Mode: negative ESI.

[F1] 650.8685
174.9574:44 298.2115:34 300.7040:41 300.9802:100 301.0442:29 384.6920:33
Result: Likely inorganic or metal-containing ion. Eluted at 402 s. CE 40.

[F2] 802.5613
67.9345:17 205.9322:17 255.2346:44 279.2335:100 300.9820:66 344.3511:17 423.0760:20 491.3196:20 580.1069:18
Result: Ion formula probably C43H81NO10P-. Eluted at 403 s. CE 40.

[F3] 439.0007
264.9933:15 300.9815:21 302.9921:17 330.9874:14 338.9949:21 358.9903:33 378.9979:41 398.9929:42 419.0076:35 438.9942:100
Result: No confident match or formula. The spectrum may be mixed. Eluted at 404 s. CE 40.

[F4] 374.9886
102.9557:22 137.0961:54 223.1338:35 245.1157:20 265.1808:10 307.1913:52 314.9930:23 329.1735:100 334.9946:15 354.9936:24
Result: Not annotated. The spectrum may be mixed. Eluted at 402 s. CE 40.

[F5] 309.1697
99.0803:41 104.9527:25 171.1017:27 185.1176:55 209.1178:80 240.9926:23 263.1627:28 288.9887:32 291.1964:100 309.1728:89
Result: Ion formula probably C17H25O5-. This ion alone may not settle the call. The spectrum may be mixed. Eluted at 404 s. CE 40.

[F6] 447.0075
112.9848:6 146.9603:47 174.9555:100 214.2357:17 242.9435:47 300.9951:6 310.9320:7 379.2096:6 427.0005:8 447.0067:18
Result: Likely inorganic or metal-containing ion. The spectrum may be mixed. Eluted at 402 s. CE 40.

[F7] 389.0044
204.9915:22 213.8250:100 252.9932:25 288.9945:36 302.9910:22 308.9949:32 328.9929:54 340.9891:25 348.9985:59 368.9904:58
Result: Ion formula probably C13H8F7N2S2-. This ion alone may not settle the call. The spectrum may be mixed. Eluted at 404 s. CE 40.

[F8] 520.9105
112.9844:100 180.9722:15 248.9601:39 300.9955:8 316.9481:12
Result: Likely inorganic or metal-containing ion. Eluted at 403 s. CE 40.

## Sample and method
Source: Triticum aestivum
Acquired on: Thermo Q Exactive HF-X Orbitrap
Study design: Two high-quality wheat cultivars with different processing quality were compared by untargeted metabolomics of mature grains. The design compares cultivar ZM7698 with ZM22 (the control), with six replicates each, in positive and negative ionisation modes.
Strain: Zhengmai 7698
Method: negative polarity, C18
Extract: 80% methanol
Material: grain
This injection: chromatography: Reversed phase; Thermo Hypersil GOLD C18 (100 x 2.1mm, 1.9um)
Project: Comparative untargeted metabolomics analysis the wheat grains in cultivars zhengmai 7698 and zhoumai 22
